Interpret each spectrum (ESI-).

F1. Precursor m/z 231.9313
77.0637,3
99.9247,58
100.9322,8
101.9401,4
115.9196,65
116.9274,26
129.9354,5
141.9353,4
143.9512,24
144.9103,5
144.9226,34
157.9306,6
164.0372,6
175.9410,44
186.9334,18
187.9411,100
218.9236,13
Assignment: Reads as inorganic or metal-containing ion. (p = 0.80). Eluted at 2.4 min. Energy setting: 25.

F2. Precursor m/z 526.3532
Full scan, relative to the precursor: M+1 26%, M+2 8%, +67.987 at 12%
78.0113,4
144.8988,4
229.1103,6
241.2158,4
255.2336,5 "C16H31O2-"
284.2470,3
285.2551,5
301.2230,6
329.2469,36
466.3308,100 "C23H49NO6P- (loss of C2H4O2)"
475.2568,3
Assignment: A weak lead: LPC O-16:0, C24H52NO6P, [M+HCOO]-. This scan alone may not settle the call. (p = 0.56). Eluted at 2.5 min. Energy setting: 25.

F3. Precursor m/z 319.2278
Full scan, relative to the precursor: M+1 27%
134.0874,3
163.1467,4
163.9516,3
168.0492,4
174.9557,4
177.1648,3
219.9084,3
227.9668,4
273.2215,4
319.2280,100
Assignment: Ion formula probably C20H31O3-. Eluted at 2.5 min. Energy setting: 25.

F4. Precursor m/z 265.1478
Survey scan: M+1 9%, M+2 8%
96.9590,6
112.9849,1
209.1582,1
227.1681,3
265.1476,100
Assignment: Ion formula probably C12H25O4S-. Eluted at 2.5 min. Energy setting: 25.

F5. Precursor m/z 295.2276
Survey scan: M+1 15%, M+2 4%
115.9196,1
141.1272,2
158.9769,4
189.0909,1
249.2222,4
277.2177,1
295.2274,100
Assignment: The ion is C18H31O3-. Eluted at 2.5 min. Energy setting: 25.

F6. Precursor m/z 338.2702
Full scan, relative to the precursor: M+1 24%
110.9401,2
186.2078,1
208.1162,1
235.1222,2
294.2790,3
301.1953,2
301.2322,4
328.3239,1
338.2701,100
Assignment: Ion formula probably C20H36NO3-. Eluted at 2.5 min. Energy setting: 25.

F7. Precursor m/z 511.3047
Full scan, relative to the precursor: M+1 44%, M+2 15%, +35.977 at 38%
100.9251,5
144.9042,6
152.9951,13 "C3H6O5P-"
158.8929,8
283.2643,95 "C18H35O2-"
455.0135,5
511.3032,100 "C24H48O9P- (precursor)"
Assignment: A weak lead: LPG 18:0, C24H49O9P, [M-H]-. (p = 0.58). Eluted at 2.5 min. Energy setting: 25.

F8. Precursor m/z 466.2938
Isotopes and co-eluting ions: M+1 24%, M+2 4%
140.0108,1
196.0374,9 "C5H11NO5P-"
214.0483,2
269.2484,100 "C17H33O2-"
466.2934,42 "C22H45NO7P- (precursor)"
Assignment: A weak lead: LPE 17:0, C22H46NO7P, [M-H]-. (p = 0.63). Eluted at 2.5 min. Energy setting: 25.

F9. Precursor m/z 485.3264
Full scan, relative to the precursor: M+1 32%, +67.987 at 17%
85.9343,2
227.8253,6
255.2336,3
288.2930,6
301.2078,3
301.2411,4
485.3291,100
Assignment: Ion formula probably C30H45O5-. This scan alone may not settle the call. Eluted at 2.5 min. Energy setting: 25.

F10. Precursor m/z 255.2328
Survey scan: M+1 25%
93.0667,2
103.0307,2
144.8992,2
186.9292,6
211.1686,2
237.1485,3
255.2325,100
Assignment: Ion formula probably C16H31O2-. This scan alone may not settle the call. Eluted at 2.5 min. Energy setting: 25.

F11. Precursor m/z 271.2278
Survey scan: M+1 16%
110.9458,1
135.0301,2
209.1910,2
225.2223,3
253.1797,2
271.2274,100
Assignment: The ion is C16H31O3-. Eluted at 2.6 min. Energy setting: 25.

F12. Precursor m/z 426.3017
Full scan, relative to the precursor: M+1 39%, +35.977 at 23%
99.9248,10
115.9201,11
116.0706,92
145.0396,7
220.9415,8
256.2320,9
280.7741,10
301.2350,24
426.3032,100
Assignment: The ion is C27H40NO3-. This scan alone may not settle the call. Eluted at 2.6 min. Energy setting: 25.

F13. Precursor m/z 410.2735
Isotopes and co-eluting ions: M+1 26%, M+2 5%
148.0429,36 "C5H10NO2S-"
176.0891,1
228.2802,2
262.0703,1
304.2644,3 "C20H34NO-"
318.2797,7 "C21H36NO- (loss of C2H4O2S)"
362.2699,16 "C22H36NO3- (loss of CH4S)"
366.2818,3
366.7896,1
410.2740,100 "C23H40NO3S- (precursor)"
Assignment: Probably FA 18:2 amide of methionine, C23H41NO3S, as [M-H]-. (p = 0.72). Eluted at 2.6 min. Energy setting: 25.

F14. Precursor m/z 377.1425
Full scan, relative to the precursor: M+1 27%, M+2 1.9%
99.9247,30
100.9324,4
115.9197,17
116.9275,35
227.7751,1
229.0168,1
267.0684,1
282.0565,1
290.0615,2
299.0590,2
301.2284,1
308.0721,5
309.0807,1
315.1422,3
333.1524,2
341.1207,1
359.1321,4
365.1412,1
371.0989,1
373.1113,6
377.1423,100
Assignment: Reads as iron adduct ion (FeC16H32NO3Cl-). (p = 0.59). Eluted at 2.6 min. Energy setting: 25.

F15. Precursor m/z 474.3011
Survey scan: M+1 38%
106.1154,2
147.0442,12 "C9H7O2-"
164.0708,76 "C9H10NO2-"
301.2019,2
301.2363,4
323.0016,2
338.2719,4
474.3006,100 "C31H40NO3- (precursor)"
Assignment: Probably FA 22:6 amide of phenylalanine, C31H41NO3, as [M-H]-. This scan alone may not settle the call. (p = 0.75). Eluted at 2.6 min. Energy setting: 25.

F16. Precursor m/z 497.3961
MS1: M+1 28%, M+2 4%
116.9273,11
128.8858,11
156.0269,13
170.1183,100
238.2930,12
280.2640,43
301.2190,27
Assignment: Tentative formulas, best first: C28H53N2O5- (score 0.66, explains 47%). Under C28H53N2O5-: fragments: 280.2640 C18H34NO-, 170.1183 C9H16NO2-. Eluted at 2.6 min. Energy setting: 25.

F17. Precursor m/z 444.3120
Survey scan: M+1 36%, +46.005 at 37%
107.0488,4
110.9355,3
115.1087,2
180.0661,43 "C9H10NO3-"
228.2170,4
301.2118,3
400.3218,10 "C26H42NO2- (loss of CO2)"
444.3118,100 "C27H42NO4- (precursor)"
Assignment: A weak lead: FA 18:1 amide of tyrosine, C27H43NO4, [M-H]-. (p = 0.62). Eluted at 2.6 min. Energy setting: 25.

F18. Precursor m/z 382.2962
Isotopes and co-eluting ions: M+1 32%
110.9448,6
229.8858,9
292.2648,12 "C19H34NO- (loss of C3H6O3)"
297.2454,6
320.2606,31
329.0005,6
338.2242,8
338.2692,100 "C20H36NO3- (loss of C2H4O)"
382.2954,68 "C22H40NO4- (precursor)"
Assignment: A weak lead: FA 18:1 amide of threonine, C22H41NO4, [M-H]-. (p = 0.68). Eluted at 2.6 min. Energy setting: 25.

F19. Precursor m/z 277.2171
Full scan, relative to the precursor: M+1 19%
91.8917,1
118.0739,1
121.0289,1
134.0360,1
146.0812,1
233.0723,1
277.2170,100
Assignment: Ion formula probably C18H29O2-. This scan alone may not settle the call. Eluted at 2.6 min. Energy setting: 25.

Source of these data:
Sample origin: Mus musculus
MS platform: Thermo Q Exactive Plus Orbitrap
Study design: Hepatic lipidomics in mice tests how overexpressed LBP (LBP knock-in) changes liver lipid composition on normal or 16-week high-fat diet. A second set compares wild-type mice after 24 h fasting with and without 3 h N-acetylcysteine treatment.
Genotype: wild type
Method: negative mode, reversed phase C18
Material: liver
Treatment: 24 h fasting, no NAC
This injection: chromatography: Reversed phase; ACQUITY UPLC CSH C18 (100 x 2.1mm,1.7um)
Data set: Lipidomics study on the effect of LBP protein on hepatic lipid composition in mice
